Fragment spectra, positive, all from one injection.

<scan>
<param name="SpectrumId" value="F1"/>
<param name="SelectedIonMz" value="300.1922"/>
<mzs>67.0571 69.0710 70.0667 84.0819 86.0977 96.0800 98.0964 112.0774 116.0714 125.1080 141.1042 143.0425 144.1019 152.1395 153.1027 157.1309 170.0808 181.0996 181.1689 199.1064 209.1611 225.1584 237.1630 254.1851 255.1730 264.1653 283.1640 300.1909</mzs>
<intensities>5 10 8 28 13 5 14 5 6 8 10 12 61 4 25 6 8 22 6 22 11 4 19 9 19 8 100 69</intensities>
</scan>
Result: Ion C14H26N3O4+, likely [M+H]+ of C14H25N3O4; structure open. Retention 196 s.
Peaks: m/z 69.0710 C5H9+; m/z 84.0819 C5H10N+; m/z 86.0977 C5H12N+; m/z 96.0800 C6H10N+; m/z 98.0964 C6H12N+; m/z 116.0714 C5H10NO2+; m/z 125.1080 C7H13N2+; m/z 144.1019 C7H14NO2+; m/z 153.1027 C8H13N2O+; m/z 170.0808 C8H12NO3+; m/z 254.1851 C13H24N3O2+; m/z 283.1640 C14H23N2O4+; m/z 300.1909 C14H26N3O4+ (precursor)

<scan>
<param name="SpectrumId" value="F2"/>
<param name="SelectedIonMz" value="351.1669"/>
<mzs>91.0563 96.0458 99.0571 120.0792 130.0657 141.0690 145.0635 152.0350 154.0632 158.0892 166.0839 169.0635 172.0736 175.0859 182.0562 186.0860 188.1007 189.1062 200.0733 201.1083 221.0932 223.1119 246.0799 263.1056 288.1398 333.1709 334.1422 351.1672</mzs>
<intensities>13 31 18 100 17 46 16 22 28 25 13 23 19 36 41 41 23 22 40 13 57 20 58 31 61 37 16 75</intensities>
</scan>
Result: Ion C16H23N4O5+, likely [M+H]+ of C16H22N4O5; structure open. Retention 196 s.
Peaks: m/z 130.0657 C9H8N+; m/z 141.0690 C11H9+; m/z 145.0635 C8H7N3+•; m/z 152.0350 C7H6NO3+; m/z 154.0632 C8H10O3+•; m/z 169.0635 C10H7N3+•; m/z 175.0859 C10H11N2O+; m/z 182.0562 C7H8N3O3+; m/z 221.0932 C11H13N2O3+; m/z 223.1119 C14H13N3+•; m/z 263.1056 C16H13N3O+•; m/z 334.1422 C16H20N3O5+; m/z 351.1672 C16H23N4O5+ (precursor)
Candidates for C16H22N4O5 [M+H]+, with the chance of each: Ala-Asn-Phe, CC(N)C(=O)NC(CC(N)=O)C(=O)NC(Cc1ccccc1)C(=O)O, p=18%; Asn-Ala-Phe, CC(NC(=O)C(N)CC(N)=O)C(=O)NC(Cc1ccccc1)C(=O)O, p=11%; Gln-Gly-Phe, NC(=O)CCC(N)C(=O)NCC(=O)NC(Cc1ccccc1)C(=O)O, p=6%; CNCC(=O)NC(CC(N)=O)C(=O)NC(Cc1ccccc1)C(=O)O (in silico), p=3%; not listed, p=62%

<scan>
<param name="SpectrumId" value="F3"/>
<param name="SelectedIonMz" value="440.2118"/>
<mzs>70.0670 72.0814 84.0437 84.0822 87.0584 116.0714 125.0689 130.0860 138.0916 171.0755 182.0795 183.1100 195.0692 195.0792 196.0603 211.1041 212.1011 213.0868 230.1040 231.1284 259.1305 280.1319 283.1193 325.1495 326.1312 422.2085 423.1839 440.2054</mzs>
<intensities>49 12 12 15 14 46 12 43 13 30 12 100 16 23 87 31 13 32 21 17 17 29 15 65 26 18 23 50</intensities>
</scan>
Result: Ion C19H30N5O7+, likely [M+H]+ of C19H29N5O7; structure open. This scan alone may not settle the call. Retention 196 s.
Peaks: m/z 72.0814 C4H10N+; m/z 84.0437 C4H6NO+; m/z 116.0714 C5H10NO2+; m/z 130.0860 C6H12NO2+; m/z 138.0916 C8H12NO+; m/z 183.1100 C4H15N4O4+; m/z 195.0692 C13H9NO+•; m/z 195.0792 C12H9N3+•; m/z 196.0603 C9H10NO4+; m/z 211.1041 C5H15N4O5+; m/z 213.0868 C9H13N2O4+; m/z 259.1305 C11H19N2O5+; m/z 283.1193 C14H19O6+; m/z 325.1495 C14H21N4O5+

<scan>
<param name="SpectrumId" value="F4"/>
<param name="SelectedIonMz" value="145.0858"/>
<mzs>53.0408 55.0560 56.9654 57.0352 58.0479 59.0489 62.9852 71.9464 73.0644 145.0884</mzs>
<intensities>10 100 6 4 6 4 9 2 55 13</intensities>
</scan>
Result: Best ion formula, uncertain: C7H13O3+. This spectrum alone may not be enough to confirm it. Much of the strong signal is not assigned to this ion. Retention 197 s.

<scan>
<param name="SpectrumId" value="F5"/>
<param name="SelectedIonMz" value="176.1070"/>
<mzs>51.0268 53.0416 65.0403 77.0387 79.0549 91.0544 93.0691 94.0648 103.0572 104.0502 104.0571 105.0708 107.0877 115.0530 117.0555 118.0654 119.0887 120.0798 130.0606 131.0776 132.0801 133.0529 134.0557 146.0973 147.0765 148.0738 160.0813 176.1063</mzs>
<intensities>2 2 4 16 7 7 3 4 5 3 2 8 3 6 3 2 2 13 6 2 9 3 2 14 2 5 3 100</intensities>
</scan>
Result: Ion C11H14NO+, likely [M+H]+ of C11H13NO; structure open. Retention 197 s.
Peaks: m/z 77.0387 C6H5+; m/z 79.0549 C6H7+; m/z 91.0544 C7H7+; m/z 93.0691 C7H9+; m/z 94.0648 C6H8N+; m/z 104.0502 C7H6N+; m/z 105.0708 C8H9+; m/z 118.0654 C8H8N+; m/z 132.0801 C9H10N+; m/z 133.0529 C8H7NO+•; m/z 146.0973 C10H12N+; m/z 176.1063 C11H14NO+ (precursor)

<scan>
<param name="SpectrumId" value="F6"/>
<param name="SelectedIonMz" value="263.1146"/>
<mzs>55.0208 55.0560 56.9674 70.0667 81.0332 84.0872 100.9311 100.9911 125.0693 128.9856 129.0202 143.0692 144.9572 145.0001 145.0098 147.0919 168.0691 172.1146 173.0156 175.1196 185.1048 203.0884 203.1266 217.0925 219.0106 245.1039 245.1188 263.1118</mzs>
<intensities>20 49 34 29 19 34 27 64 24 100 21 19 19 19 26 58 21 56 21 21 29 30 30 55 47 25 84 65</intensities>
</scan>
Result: Precursor loses H2O to 245.1039. By mass alone: 147.0919 C9H11N2+. No formula scored well. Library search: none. Retention 197 s.

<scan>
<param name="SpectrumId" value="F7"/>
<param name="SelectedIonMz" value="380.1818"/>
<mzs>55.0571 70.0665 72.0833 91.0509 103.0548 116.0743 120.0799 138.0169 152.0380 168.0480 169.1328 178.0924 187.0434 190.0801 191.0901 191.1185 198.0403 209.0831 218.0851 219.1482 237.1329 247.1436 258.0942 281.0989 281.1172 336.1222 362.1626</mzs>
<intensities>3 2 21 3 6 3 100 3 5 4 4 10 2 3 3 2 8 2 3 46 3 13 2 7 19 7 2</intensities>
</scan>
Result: [M+H]+ of C18H25N3O6; a weak lead is Val-Phe-Asp, CC(C)C(N)C(=O)NC(Cc1ccccc1)C(=O)NC(CC(=O)O)C(=O)O or something close to it. Likely class: Polypeptides. Retention 197 s.
Peaks: m/z 103.0548 C8H7+; m/z 120.0799 C8H10N+; m/z 198.0403 C8H8NO5+; m/z 219.1482 C13H19N2O+; m/z 247.1436 C14H19N2O2+; m/z 281.1172 C16H15N3O2+•
Candidates for C18H25N3O6 [M+H]+, with the chance of each: Val-Phe-Asp, CC(C)C(N)C(=O)NC(Cc1ccccc1)C(=O)NC(CC(=O)O)C(=O)O, p=59%; not listed, p=41%

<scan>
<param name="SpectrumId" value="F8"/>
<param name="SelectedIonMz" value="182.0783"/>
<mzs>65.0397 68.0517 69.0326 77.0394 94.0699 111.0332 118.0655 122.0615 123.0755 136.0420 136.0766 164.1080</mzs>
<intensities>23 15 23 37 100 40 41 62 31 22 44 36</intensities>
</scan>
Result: No formula scored well. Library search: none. Retention 198 s.

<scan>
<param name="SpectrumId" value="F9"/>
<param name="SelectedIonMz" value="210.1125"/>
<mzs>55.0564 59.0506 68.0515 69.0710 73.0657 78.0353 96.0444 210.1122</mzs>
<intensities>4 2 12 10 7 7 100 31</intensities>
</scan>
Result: Best ion formula, uncertain: C11H16NO3+. Retention 198 s.
Peaks: m/z 69.0710 C5H9+; m/z 73.0657 C4H9O+; m/z 96.0444 C5H6NO+; m/z 210.1122 C11H16NO3+ (precursor)
Candidates for C11H15NO3 [M+H]+, with the chance of each: 6-(4-oxo-1-pyridinyl)hexanoic acid, O=C(O)CCCCCn1ccc(=O)cc1, p=11%; 6-pyridin-3-yloxyhexanoic acid, O=C(O)CCCCCOc1cccnc1, p=5%; not listed, p=84%

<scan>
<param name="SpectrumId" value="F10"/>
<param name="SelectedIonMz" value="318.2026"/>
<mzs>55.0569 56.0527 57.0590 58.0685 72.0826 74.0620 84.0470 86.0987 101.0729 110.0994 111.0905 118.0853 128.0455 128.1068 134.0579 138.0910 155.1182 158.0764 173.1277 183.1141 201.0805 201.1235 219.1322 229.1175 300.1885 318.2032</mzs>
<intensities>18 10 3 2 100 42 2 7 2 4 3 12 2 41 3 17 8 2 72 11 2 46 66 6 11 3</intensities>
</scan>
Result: Best ion formula, uncertain: C14H28N3O5+. This ion alone may not settle the call. Retention 198 s.

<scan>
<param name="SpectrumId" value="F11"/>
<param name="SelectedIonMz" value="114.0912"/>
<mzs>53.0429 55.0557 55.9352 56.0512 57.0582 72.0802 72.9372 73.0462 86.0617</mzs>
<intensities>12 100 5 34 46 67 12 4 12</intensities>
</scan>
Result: Ion formula C6H12NO+; adduct and structure open. Retention 200 s.

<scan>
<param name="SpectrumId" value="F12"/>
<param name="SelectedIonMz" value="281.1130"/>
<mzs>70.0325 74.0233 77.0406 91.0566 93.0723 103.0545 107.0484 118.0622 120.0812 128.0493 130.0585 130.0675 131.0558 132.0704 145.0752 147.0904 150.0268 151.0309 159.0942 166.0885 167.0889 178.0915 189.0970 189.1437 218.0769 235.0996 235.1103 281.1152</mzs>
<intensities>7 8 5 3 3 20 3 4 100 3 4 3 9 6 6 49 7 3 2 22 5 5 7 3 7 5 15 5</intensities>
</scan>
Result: [M+H]+ of C13H16N2O5; a weak lead is Asp-Phe, NC(CC(=O)O)C(=O)NC(Cc1ccccc1)C(=O)O or something close to it. Likely class: Carboxylic acids and derivatives. Retention 200 s.
Peaks: m/z 74.0233 C2H4NO2+; m/z 103.0545 C8H7+; m/z 120.0812 C8H10N+; m/z 145.0752 C9H9N2+; m/z 281.1152 C13H17N2O5+ (precursor)
Candidates for C13H16N2O5 [M+H]+, with the chance of each: H-phe-asp-oh, NC(Cc1ccccc1)C(=O)NC(CC(=O)O)C(=O)O, p=13%; Asp-Phe, NC(CC(=O)O)C(=O)NC(Cc1ccccc1)C(=O)O, p=7%; beta-aspartyl-phenylalanine, NC(CC(=O)NC(Cc1ccccc1)C(=O)O)C(=O)O, p=4%; not listed, p=76%

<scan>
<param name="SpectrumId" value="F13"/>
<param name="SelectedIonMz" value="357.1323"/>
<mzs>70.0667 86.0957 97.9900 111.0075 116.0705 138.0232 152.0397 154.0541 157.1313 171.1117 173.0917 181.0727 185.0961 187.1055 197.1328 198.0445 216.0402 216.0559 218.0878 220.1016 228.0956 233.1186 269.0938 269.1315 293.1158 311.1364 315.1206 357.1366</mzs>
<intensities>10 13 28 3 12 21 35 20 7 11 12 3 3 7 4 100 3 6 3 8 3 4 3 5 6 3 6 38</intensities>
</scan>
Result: Precursor loses C8H13NO5 to 154.0541. By mass alone: 116.0705 C5H10NO2+, 86.0957 C5H12N+. No formula scored well. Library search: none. Retention 200 s.

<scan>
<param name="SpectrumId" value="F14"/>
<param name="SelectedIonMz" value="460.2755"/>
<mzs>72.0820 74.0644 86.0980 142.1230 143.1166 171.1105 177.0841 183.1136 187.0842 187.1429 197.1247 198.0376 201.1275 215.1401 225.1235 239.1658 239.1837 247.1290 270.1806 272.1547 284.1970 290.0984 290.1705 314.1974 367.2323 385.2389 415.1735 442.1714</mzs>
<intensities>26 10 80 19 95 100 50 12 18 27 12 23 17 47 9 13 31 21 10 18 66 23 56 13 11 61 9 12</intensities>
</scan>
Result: Best ion formula, uncertain: C20H38N5O7+. Retention 200 s.
Peaks: m/z 72.0820 C4H10N+; m/z 142.1230 C8H16NO+; m/z 183.1136 C9H15N2O2+; m/z 197.1247 C5H17N4O4+; m/z 198.0376 C6H6N4O4+•; m/z 201.1275 C14H17O+; m/z 215.1401 C10H19N2O3+; m/z 225.1235 C11H17N2O3+; m/z 239.1658 C14H23O3+; m/z 247.1290 C10H19N2O5+; m/z 270.1806 C13H24N3O3+; m/z 284.1970 C14H26N3O3+; m/z 290.0984 C10H16N3O7+; m/z 290.1705 C12H24N3O5+

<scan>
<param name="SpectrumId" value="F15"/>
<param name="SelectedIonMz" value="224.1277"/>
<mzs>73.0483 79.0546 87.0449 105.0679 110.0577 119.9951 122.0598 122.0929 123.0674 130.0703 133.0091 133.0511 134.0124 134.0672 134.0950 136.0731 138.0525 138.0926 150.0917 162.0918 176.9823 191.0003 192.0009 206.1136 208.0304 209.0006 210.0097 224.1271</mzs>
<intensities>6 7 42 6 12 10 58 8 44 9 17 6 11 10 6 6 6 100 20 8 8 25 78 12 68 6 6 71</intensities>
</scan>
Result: By mass alone: 138.0926 C8H12NO+, 87.0449 C4H7O2+, 79.0546 C6H7+. No formula scored well. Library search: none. Retention 201 s.

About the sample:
Source given for the study: vinegar
Acquired on: Agilent 5977B,  TripleTOF5600
Material: commercial vinegar
Dataset: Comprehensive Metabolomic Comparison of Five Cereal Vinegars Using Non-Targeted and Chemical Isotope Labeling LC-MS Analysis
